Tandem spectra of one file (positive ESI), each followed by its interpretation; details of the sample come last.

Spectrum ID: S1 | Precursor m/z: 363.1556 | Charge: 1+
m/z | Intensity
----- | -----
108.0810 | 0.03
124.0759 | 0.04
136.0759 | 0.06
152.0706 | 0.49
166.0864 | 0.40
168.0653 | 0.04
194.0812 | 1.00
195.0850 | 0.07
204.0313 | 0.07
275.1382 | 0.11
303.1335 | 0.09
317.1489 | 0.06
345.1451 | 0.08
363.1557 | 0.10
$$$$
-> Best ion formula, uncertain: C18H23N2O6+. (p = 0.50). Elutes at 173 s.
Fragment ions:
  136.0759 C8H10NO+
  152.0706 C8H10NO2+
  166.0864 C9H12NO2+
  194.0812 C10H12NO3+
  303.1335 C16H19N2O4+
  317.1489 C17H21N2O4+
  345.1451 C18H21N2O5+
  363.1557 C18H23N2O6+ precursor

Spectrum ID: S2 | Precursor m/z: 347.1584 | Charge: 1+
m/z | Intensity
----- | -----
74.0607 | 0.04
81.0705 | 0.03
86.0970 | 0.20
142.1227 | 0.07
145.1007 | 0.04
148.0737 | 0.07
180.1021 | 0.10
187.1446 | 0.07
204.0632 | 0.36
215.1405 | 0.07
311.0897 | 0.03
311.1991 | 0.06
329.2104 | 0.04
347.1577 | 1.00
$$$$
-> By mass alone: 145.1007 C11H13+, 142.1227 C8H16NO+, 86.0970 C5H12N+, 81.0705 C6H9+, 74.0607 C3H8NO+. Commonly read as 86.0970 (leucine or isoleucine immonium), though other structures fit. Formula: undetermined. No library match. Elutes at 169 s.

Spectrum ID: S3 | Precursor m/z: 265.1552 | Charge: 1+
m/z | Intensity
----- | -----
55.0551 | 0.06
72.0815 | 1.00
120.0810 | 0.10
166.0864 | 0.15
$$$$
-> [M+H]+ of C14H20N2O3; probably Valylphenylalanine, CC(C)C(N)C(=O)NC(Cc1ccccc1)C(=O)O or a near isomer. (p = 0.86). Elutes at 167 s.
Fragment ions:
  55.0551 C4H7+
  72.0815 C4H10N+
  120.0810 C8H10N+
  166.0864 C9H12NO2+
Candidates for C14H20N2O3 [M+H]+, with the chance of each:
  Valylphenylalanine, CC(C)C(N)C(=O)NC(Cc1ccccc1)C(=O)O 0.42
  not listed 0.58

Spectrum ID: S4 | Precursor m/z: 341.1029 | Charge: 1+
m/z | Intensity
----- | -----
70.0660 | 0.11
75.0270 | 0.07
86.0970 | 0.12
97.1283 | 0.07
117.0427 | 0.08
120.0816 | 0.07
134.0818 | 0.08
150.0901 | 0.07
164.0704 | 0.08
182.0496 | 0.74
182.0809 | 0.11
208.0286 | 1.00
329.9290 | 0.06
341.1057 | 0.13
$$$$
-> By mass alone: 134.0818 C5H12NO3+, 120.0816 C8H10N+, 86.0970 C5H12N+. Formula: undetermined. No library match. Elutes at 174 s.

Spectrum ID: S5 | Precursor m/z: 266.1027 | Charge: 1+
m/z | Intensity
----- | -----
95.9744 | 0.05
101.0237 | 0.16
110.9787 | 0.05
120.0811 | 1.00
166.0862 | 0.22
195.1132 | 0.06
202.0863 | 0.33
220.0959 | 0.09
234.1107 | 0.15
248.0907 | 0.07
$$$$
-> [M+H]+ of C13H15NO5, probably N-succinyl-phenylalanine, O=C(O)CCC(=O)NC(Cc1ccccc1)C(=O)O. (p = 0.73). Elutes at 164 s.
Fragment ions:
  101.0237 C4H5O3+ (*C(=O)CCC(=O)O)
  120.0811 C8H10N+ phenylalanine immonium
  166.0862 C9H12NO2+ (*NC(Cc1ccccc1)C(=O)O)
  202.0863 C12H12NO2+
Candidates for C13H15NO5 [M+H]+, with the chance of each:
  N-succinyl-phenylalanine, O=C(O)CCC(=O)NC(Cc1ccccc1)C(=O)O 0.73
  not listed 0.27

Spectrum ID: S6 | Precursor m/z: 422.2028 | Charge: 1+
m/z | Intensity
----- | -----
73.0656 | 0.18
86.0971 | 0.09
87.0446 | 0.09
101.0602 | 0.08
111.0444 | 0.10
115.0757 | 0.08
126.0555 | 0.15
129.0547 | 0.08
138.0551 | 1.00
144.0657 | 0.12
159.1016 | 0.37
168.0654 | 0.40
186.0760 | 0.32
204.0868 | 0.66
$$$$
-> Best ion formula, uncertain: C19H28N5O6+. The call may need more than this one scan. (p = 0.63). Elutes at 167 s.
Fragment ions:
  73.0656 C4H9O+
  86.0971 C5H12N+
  87.0446 C4H7O2+
  101.0602 C5H9O2+
  111.0444 C6H7O2+
  115.0757 C6H11O2+
  126.0555 C6H8NO2+
  129.0547 C6H9O3+
  138.0551 C7H8NO2+
  144.0657 C6H10NO3+
  159.1016 C8H15O3+
  168.0654 C8H10NO3+
  186.0760 C8H12NO4+
  204.0868 C8H14NO5+

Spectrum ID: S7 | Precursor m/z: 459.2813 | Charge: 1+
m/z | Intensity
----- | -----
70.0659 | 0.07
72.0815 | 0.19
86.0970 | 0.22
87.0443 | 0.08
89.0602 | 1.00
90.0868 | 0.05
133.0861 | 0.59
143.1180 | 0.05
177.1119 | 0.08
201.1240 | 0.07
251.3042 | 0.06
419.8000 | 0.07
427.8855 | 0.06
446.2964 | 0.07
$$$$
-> By mass alone: 143.1180 C7H15N2O+, 133.0861 C6H13O3+, 89.0602 C4H9O2+, 87.0443 C4H7O2+, 86.0970 C5H12N+, 72.0815 C4H10N+, 70.0659 C4H8N+. Commonly read as 133.0861 (polyethylene glycol unit), 89.0602 (polyethylene glycol unit), 86.0970 (leucine or isoleucine immonium), though other structures fit. Formula candidates: C21H39N4O7+ (73% of fragment height). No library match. Elutes at 166 s.

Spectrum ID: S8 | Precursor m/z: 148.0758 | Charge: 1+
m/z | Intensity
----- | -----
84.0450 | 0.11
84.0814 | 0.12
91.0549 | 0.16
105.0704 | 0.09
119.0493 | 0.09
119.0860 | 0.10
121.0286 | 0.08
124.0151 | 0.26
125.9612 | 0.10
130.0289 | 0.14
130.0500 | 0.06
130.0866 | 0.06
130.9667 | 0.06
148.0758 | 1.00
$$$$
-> Best ion formula, uncertain: C9H10NO+. Elutes at 164 s.

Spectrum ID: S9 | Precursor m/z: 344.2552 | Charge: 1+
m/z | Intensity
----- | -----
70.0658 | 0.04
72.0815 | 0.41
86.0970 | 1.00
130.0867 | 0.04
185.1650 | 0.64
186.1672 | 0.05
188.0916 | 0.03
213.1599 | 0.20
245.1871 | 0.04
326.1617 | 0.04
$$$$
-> Tentatively Val-Leu-Ile, CCC(C)C(NC(=O)C(CC(C)C)NC(=O)C(N)C(C)C)C(=O)O or a related isomer (C17H33N3O4, [M+H]+). (p = 0.52). Elutes at 167 s.
Fragment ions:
  72.0815 C4H10N+
  86.0970 C5H12N+
  185.1650 C10H21N2O+
  213.1599 C11H21N2O2+
  245.1871 C12H25N2O3+
Candidates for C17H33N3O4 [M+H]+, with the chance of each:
  Val-Ile-Ile, CCC(C)C(NC(=O)C(NC(=O)C(N)C(C)C)C(C)CC)C(=O)O 0.06
  Val-Ile-Leu, CCC(C)C(NC(=O)C(N)C(C)C)C(=O)NC(CC(C)C)C(=O)O 0.04
  Val-Leu-Ile, CCC(C)C(NC(=O)C(CC(C)C)NC(=O)C(N)C(C)C)C(=O)O 0.03
  not listed 0.87

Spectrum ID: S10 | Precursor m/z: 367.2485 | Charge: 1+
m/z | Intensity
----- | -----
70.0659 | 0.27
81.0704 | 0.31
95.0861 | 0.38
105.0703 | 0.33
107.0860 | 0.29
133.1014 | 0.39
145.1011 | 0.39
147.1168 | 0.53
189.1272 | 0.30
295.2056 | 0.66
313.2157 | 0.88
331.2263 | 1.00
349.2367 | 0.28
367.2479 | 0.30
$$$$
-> By mass alone: 147.1168 C11H15+, 145.1011 C11H13+, 133.1014 C10H13+, 107.0860 C8H11+, 105.0703 C8H9+, 95.0861 C7H11+, 81.0704 C6H9+, 70.0659 C4H8N+. Commonly read as 70.0659 (proline immonium), though other structures fit. Formula: undetermined. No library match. Elutes at 168 s.

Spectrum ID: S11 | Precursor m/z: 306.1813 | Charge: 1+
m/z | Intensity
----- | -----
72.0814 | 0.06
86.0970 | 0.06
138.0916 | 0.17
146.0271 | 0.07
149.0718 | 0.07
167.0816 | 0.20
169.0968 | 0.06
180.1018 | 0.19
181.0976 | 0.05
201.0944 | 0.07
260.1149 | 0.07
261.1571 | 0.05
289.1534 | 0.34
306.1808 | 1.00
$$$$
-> Best ion formula, uncertain: C16H24N3O3+. (p = 0.81). Elutes at 171 s.
Fragment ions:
  72.0814 C4H10N+
  86.0970 C5H12N+
  138.0916 C8H12NO+
  149.0718 C8H9N2O+
  167.0816 C8H11N2O2+
  169.0968 C8H13N2O2+
  180.1018 C10H14NO2+
  181.0976 C9H13N2O2+
  260.1149 C14H16N2O3+•
  306.1808 C16H24N3O3+ precursor

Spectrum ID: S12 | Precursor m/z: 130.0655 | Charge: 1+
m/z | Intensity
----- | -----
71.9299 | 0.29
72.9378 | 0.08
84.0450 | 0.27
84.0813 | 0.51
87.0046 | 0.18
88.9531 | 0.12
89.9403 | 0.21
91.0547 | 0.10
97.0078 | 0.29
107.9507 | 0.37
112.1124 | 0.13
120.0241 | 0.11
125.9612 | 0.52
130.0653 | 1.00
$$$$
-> Best ion formula, uncertain: C9H8N+. Some main peaks are unassigned, so the spectrum may be mixed. Elutes at 172 s.

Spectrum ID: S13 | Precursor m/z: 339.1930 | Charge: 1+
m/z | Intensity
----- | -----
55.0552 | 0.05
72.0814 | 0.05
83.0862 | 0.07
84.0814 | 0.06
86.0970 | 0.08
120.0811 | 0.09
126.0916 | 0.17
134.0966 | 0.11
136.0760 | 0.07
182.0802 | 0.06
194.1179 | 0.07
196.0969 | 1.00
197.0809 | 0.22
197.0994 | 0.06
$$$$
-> Best ion formula, uncertain: C20H28NaO3+. This ion alone may not settle the call. Some main peaks are unassigned, so the spectrum may be mixed. Elutes at 168 s.

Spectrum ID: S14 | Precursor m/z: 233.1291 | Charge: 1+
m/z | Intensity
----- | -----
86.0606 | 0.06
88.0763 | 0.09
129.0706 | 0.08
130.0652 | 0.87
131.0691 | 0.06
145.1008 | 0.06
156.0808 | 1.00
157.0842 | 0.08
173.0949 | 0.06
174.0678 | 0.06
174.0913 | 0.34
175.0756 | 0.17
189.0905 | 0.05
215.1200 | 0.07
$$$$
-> Tentatively N-acetyl-l-tryptophanol, CC(=O)NC(CO)Cc1c[nH]c2ccccc12 (C13H16N2O2, [M+H]+). Likely class: Indoles and derivatives. (p = 0.60). Elutes at 165 s.
Fragment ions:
  86.0606 C4H8NO+
  88.0763 C4H10NO+
  129.0706 C10H9+
  130.0652 C9H8N+
  145.1008 C11H13+
  156.0808 C11H10N+
  174.0913 C11H12NO+
  175.0756 C11H11O2+
  189.0905 C12H13O2+
Candidates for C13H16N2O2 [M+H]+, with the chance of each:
  N-acetyl-l-tryptophanol, CC(=O)NC(CO)Cc1c[nH]c2ccccc12 0.60
  not listed 0.40

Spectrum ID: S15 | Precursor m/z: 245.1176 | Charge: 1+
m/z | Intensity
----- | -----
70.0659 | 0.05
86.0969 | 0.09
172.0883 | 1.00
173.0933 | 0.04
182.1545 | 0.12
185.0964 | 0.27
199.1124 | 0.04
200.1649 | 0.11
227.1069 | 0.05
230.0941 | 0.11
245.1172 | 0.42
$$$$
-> C15H17O3+; most likely C15H16O3 as [M+H]+. No structure assigned. (p = 0.88). Elutes at 168 s.
Fragment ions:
  172.0883 C12H12O+•
  185.0964 C13H13O+
  199.1124 C14H15O+
  227.1069 C15H15O2+
  230.0941 C14H14O3+•
  245.1172 C15H17O3+ precursor

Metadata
Organism: Rattus norvegicus
MS platform: Q Exactive
Extract: methanol-water methanol-water (1:1)
Latitude and longitude as deposited: 42.06 N, 87.67 W
Time: time point 3
Material: feces
Treatment: prebiotic diet (GOS and polydextrose)
Method: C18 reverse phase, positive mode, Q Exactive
Strain: Sprague Dawley
Sleep: sleep deprivation
Data set: ONR Primary - Stool and Plasma
